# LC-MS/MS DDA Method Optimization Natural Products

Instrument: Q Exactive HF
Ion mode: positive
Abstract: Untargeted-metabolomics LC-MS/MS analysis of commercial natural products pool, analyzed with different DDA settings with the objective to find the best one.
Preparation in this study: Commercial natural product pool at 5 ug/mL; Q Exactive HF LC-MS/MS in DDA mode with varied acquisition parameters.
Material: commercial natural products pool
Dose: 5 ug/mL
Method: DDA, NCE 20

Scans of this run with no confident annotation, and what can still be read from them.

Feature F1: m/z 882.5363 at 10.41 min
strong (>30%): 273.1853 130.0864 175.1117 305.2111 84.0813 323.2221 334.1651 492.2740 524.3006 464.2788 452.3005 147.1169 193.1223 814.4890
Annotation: Assigned ions: 305.2111 C19H29O3+, 273.1853 C18H25O2+, 175.1117 C12H15O+, 130.0864 C6H12NO2+. Tentative composition C50H76NO12+.

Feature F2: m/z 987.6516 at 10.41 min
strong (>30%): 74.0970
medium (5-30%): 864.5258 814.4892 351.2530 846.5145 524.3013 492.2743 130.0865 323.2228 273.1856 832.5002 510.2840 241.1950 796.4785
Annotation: [M+NH4]+ of C55H87NO13; a weak lead is CCOC1CCC(CC(C)C2CC(=O)C(C)C=C(C)C(OCC)C(OC)C(=O)C(C)CC(C)C=CC=CC=C(C)C(OC)CC3CCC(C)C(O)(O3)C(=O)C(=O)N3CCCCC3C(=O)O2)CC1OC or something close to it. A better scan would help confirm this.
Structure candidates for C55H87NO13 [M+NH4]+, most likely first: CCCCOC1CCC(CC(C)C2CC(=O)C(C)C=C(C)C(O)C(OC)C(=O)C(C)CC(C)C=CC=CC=C(C)C(OC)CC3CCC(C)C(O)(O3)C(=O)C(=O)N3CCCCC3C(=O)O2)CC1OC: 0.05; CCOC1CCC(CC(C)C2CC(=O)C(C)C=C(C)C(OCC)C(OC)C(=O)C(C)CC(C)C=CC=CC=C(C)C(OC)CC3CCC(C)C(O)(O3)C(=O)C(=O)N3CCCCC3C(=O)O2)CC1OC: 0.05; C=C1C(C)CC(C)C=CC=CC=C(C)C(OC)CC2CCC(C)C(O)(O2)C(=O)C(=O)N2CCCCC2C(=O)OC(C(C)CC2CCC(OCCOC)C(OC)C2)CC(=O)C(C)C=C(C)C(O)C1OC: 0.04; CCCOC1CCC(CC(C)C2CC(=O)C(C)C=C(C)C(OC)C(OC)C(=O)C(C)CC(C)C=CC=CC=C(C)C(OC)CC3CCC(C)C(O)(O3)C(=O)C(=O)N3CCCCC3C(=O)O2)CC1OC: 0.03; not listed: 0.83

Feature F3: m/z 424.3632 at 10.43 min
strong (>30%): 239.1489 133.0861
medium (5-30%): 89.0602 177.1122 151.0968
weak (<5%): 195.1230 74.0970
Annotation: Likely Laureth-5, CCCCCCCCCCCCOCCOCCOCCOCCOCCO or a close isomer (C22H46O6, [M+NH4]+). Class: Organooxygen compounds.
Structure candidates for C22H46O6 [M+NH4]+, most likely first: Laureth-5, CCCCCCCCCCCCOCCOCCOCCOCCOCCO: 0.48; CCCCCCCCCCC(C)OCCOCCOCCOCCOCCO: 0.17; CCCCCCCCCC(CC)OCCOCCOCCOCCOCCO: 0.09; CCCCCCCC(CCCC)OCCOCCOCCOCCOCCO: 0.04; not listed: 0.22

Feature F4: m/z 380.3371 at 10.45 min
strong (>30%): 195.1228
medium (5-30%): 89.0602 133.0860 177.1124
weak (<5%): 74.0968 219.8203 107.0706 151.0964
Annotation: [M+NH4]+ of C20H42O5; a weak lead is 3,6,9,12-Tetraoxatetracosan-1-ol, CCCCCCCCCCCCOCCOCCOCCOCCO or something close to it. Class: Organooxygen compounds.
Structure candidates for C20H42O5 [M+NH4]+, most likely first: 3,6,9,12-Tetraoxatetracosan-1-ol, CCCCCCCCCCCCOCCOCCOCCOCCO: 0.68; 2-[2-[2-(2-dodecan-2-yloxyethoxy)ethoxy]ethoxy]ethanol, CCCCCCCCCCC(C)OCCOCCOCCOCCO: 0.09; 2-[2-[2-(2-dodecan-3-yloxyethoxy)ethoxy]ethoxy]ethanol, CCCCCCCCCC(CC)OCCOCCOCCOCCO: 0.06; not listed: 0.17

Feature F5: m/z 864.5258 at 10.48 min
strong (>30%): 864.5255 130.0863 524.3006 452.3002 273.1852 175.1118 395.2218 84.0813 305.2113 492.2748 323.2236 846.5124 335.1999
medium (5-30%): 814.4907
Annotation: By mass alone: 130.0863 C6H12NO2+, 84.0813 C5H10N+. Commonly read as 84.0813 (lysine or pipecolate immonium), though other structures fit.

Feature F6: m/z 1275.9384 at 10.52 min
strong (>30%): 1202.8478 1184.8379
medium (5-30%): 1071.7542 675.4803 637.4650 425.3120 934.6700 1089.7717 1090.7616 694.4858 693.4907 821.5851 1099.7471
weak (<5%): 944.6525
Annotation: [M+NH4]+ of C66H119N11O12; a weak lead is CC=CCC(C)C(O)C1C(=O)NC(CC)C(=O)N(C)CC(=O)N(C)C(CCCC)C(=O)NC(CC(C)C)C(=O)N(C)C(CC(C)C)C(=O)NC(CC(C)C)C(=O)NC(C)C(=O)N(C)C(CC(C)C)C(=O)N(C)C(CC(C)C)C(=O)N(C)C(C(C)C)C(=O)N1C or something close to it.

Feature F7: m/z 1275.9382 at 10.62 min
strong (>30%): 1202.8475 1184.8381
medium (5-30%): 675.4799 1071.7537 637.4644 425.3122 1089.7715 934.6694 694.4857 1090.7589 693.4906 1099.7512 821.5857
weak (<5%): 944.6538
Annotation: Peaks explained: 1202.8475 C62H112N11O12+, 1090.7589 C55H100N11O11+, 944.6538 C49H86N9O9+, 934.6694 C48H88N9O9+. [M+NH4]+ of C66H119N11O12; a weak lead is CC=CCC(C)C(O)C1C(=O)NC(CC)C(=O)N(C)CC(=O)N(C)C(CCCC)C(=O)NC(CC(C)C)C(=O)N(C)C(CC(C)C)C(=O)NC(CC(C)C)C(=O)NC(C)C(=O)N(C)C(CC(C)C)C(=O)N(C)C(CC(C)C)C(=O)N(C)C(C(C)C)C(=O)N1C or something close to it.

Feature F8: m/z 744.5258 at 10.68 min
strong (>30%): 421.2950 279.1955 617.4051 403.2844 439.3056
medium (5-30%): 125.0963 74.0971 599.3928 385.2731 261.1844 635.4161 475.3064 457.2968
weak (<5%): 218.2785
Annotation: Likely formula C40H70O11 ([M+NH4]+, ion C40H74NO11+). A better scan would help confirm this.
